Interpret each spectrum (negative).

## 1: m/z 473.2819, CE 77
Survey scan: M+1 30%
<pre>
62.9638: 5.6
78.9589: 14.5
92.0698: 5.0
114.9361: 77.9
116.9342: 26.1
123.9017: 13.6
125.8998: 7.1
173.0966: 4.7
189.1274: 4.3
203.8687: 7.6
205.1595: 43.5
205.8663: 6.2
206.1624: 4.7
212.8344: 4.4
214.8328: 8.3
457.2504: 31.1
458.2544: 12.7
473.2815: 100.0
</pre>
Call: Ion formula probably C28H42O4P-. This spectrum alone may not be enough to confirm it. Observed at 3.0 min.

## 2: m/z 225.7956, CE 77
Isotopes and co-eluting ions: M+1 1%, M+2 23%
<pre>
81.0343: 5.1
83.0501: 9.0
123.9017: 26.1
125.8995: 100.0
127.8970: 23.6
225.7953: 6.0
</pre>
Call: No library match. Formula: undetermined. Observed at 3.0 min.

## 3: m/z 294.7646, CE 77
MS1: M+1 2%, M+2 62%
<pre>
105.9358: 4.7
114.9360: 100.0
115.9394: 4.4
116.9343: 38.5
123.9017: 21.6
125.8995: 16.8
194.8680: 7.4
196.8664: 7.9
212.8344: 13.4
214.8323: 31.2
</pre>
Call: Likely inorganic or metal-containing ion. Estimated probability 0.80. Observed at 3.0 min.

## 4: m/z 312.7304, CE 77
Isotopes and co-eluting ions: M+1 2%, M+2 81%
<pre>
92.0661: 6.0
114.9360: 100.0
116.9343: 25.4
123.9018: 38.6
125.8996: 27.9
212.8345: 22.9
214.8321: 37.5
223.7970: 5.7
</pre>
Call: Likely inorganic or metal-containing ion. Estimated probability 0.80. Observed at 3.0 min.

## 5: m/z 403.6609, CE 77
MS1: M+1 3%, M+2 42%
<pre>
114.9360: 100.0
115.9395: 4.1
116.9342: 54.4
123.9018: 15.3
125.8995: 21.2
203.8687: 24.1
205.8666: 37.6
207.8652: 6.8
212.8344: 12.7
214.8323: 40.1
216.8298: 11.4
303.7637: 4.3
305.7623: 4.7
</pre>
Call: Likely inorganic or metal-containing ion. Estimated probability 0.80. Observed at 3.0 min.

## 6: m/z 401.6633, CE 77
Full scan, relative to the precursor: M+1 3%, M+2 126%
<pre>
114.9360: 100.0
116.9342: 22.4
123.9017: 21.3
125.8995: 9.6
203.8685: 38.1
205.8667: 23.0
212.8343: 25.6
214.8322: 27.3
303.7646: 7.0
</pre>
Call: Likely inorganic or metal-containing ion. Estimated probability 0.80. Observed at 3.0 min.

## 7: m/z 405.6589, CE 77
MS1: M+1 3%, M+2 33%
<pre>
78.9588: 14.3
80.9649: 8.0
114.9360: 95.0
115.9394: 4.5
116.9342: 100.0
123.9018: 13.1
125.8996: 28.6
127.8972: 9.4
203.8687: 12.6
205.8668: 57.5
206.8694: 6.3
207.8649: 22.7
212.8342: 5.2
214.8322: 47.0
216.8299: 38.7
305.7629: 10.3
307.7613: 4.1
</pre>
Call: Likely inorganic or metal-containing ion. Estimated probability 0.80. Observed at 3.1 min.

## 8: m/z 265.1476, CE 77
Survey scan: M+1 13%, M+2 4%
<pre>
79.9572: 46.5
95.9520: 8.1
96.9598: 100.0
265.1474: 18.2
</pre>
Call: [M-H]- of C12H26O4S; a weak lead is Dodecyl sulfate, CCCCCCCCCCCCOS(=O)(=O)O or something close to it. Class: Organic sulfuric acids and derivatives. Estimated probability 0.61. Observed at 3.1 min.
Chance of each structure for C12H26O4S [M-H]-: 61% Dodecyl sulfate, CCCCCCCCCCCCOS(=O)(=O)O | 39% not listed
Fragment ions: 96.9598: HO4S- | 265.1474: C12H25O4S- precursor

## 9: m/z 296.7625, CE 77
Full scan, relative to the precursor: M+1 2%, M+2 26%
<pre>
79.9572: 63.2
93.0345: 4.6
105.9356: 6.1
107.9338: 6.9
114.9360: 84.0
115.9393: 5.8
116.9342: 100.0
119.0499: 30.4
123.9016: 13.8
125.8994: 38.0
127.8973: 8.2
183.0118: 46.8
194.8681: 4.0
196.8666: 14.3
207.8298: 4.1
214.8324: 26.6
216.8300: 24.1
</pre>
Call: Likely inorganic or metal-containing ion. Estimated probability 0.80. Observed at 3.1 min.

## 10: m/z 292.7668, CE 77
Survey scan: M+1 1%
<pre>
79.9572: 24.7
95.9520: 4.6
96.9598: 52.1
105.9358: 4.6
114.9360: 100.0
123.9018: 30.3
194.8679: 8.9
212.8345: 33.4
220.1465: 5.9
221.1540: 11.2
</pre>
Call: Likely inorganic or metal-containing ion. Estimated probability 0.80. Observed at 3.1 min.

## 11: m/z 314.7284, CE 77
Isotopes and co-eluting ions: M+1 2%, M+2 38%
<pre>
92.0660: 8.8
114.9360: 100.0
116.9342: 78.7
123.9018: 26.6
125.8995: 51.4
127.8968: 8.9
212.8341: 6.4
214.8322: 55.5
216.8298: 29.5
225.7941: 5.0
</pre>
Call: Likely inorganic or metal-containing ion. Estimated probability 0.80. Observed at 3.1 min.

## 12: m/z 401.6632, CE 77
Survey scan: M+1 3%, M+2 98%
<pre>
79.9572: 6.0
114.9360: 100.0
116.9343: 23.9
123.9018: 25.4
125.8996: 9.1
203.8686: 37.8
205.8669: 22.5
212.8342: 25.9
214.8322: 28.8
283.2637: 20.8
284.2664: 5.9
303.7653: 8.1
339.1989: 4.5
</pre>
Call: Likely inorganic or metal-containing ion. Estimated probability 0.80. Observed at 3.1 min.

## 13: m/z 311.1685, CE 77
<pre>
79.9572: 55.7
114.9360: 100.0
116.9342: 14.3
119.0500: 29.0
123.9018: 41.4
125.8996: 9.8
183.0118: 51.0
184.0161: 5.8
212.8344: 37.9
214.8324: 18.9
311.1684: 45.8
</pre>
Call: C17H27O3S-; most likely C17H28O3S as [M-H]-. No structure assigned. Some main peaks are unassigned, so the spectrum may be mixed. The spectrum may be mixed. Observed at 3.1 min.

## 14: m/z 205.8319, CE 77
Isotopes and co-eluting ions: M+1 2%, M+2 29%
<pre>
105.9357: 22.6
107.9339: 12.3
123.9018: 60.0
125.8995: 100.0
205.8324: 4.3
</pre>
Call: Likely inorganic or metal-containing ion. Estimated probability 0.80. Observed at 3.2 min.

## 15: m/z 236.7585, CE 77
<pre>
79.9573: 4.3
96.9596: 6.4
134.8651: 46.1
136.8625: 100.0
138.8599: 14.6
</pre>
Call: Likely inorganic or metal-containing ion. Estimated probability 0.80. Observed at 3.2 min.

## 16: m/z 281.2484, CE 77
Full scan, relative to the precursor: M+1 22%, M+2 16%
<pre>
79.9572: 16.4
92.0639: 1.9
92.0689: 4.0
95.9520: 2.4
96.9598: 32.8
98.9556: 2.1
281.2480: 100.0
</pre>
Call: The ion is C18H33O2-. Possibly formed in the source. Observed at 3.2 min.

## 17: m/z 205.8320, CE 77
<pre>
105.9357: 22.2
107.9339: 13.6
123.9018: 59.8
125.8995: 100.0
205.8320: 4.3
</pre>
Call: Likely inorganic or metal-containing ion. Estimated probability 0.80. Observed at 3.2 min.

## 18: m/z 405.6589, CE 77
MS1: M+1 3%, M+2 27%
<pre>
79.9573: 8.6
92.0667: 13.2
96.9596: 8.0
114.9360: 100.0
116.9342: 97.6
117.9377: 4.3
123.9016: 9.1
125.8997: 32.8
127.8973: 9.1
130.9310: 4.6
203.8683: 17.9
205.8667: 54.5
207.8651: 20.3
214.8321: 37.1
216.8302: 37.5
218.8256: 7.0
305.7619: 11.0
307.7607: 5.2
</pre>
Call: Likely inorganic or metal-containing ion. Estimated probability 0.80. Observed at 3.2 min.

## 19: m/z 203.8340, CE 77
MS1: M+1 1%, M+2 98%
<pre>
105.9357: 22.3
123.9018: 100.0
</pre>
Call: Likely inorganic or metal-containing ion. Estimated probability 0.80. Observed at 3.2 min.

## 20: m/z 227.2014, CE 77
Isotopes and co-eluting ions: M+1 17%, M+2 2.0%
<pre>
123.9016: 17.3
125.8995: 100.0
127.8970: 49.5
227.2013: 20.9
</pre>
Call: The ion is C14H27O2-. Some main peaks are unassigned, so the spectrum may be mixed. Observed at 3.2 min.

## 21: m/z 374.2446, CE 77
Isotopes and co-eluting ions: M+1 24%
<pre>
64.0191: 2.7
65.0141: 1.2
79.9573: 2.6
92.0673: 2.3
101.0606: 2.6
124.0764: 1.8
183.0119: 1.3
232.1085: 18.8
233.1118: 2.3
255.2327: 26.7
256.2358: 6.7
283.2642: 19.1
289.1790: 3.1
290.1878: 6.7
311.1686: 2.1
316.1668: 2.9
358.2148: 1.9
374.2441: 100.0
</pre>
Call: Ion formula probably C21H32N3O3-. This spectrum alone may not be enough to confirm it. Observed at 3.3 min.

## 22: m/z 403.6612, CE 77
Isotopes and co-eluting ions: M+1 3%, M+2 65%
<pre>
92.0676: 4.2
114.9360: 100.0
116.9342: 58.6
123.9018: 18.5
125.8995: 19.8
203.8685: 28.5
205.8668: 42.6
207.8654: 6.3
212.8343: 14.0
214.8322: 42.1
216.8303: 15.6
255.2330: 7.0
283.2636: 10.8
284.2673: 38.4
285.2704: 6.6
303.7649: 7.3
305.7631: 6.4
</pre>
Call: Likely inorganic or metal-containing ion. Estimated probability 0.80. Observed at 3.3 min.

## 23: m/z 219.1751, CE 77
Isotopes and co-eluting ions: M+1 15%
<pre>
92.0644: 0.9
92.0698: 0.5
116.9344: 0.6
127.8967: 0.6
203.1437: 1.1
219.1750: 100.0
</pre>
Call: C15H23O-; most likely C15H24O as [M-H]-. No structure assigned. Observed at 3.3 min.

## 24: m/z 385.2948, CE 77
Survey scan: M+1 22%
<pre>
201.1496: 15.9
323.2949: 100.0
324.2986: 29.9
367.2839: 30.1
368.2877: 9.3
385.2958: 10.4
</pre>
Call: C22H41O5-; most likely C22H42O5 as [M-H]-. No structure assigned. Class: Fatty Acyls. Estimated probability 0.78. Observed at 3.3 min.
Chance of each structure for C22H42O5 [M-H]-: 5% 10-(9-carboxy-2-methylnonoxy)-9-methyldecanoic acid, CC(CCCCCCCC(=O)O)COCC(C)CCCCCCCC(=O)O | 4% O=C(O)CCCCCCCCCCC(O)CCCCCCCCCC(=O)O (in silico) | 4% O=C(O)CCCCCCCCCCOCCCCCCCCCCC(=O)O (in silico) | 87% not listed
Fragment ions: 201.1496: C11H21O3- | 323.2949: C21H39O2- | 367.2839: C22H39O4- | 385.2958: C22H41O5- precursor

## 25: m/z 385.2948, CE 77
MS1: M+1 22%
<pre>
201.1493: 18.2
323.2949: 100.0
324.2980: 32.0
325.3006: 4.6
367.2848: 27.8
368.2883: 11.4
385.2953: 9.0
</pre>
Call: C22H41O5-; most likely C22H42O5 as [M-H]-. No structure assigned. Class: Fatty Acyls. Estimated probability 0.78. Observed at 3.3 min.
Chance of each structure for C22H42O5 [M-H]-: 5% 10-(9-carboxy-2-methylnonoxy)-9-methyldecanoic acid, CC(CCCCCCCC(=O)O)COCC(C)CCCCCCCC(=O)O | 4% O=C(O)CCCCCCCCCCC(O)CCCCCCCCCC(=O)O (in silico) | 4% O=C(O)CCCCCCCCCCOCCCCCCCCCCC(=O)O (in silico) | 87% not listed
Fragment ions: 201.1493: C11H21O3- | 323.2949: C21H39O2- | 367.2848: C22H39O4- | 385.2953: C22H41O5- precursor

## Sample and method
MS platform: Thermo Q Exactive Orbitrap
Preparation in this study: Cells quenched with liquid nitrogen, extracted with ice-cold methanol by freeze/thaw cycles, dried and resuspended. ZIC-pHILIC HILIC on Dionex 3000 with Q Exactive Orbitrap, positive/negative polarity switching, full scan.
Sample metadata: run type: pooled QC; method: MS/MS negative mode; chromatography: HILIC; SeQuant ZIC-pHILIC (150 x 4.2 mm, 5 um); material: Cultured cells
Project: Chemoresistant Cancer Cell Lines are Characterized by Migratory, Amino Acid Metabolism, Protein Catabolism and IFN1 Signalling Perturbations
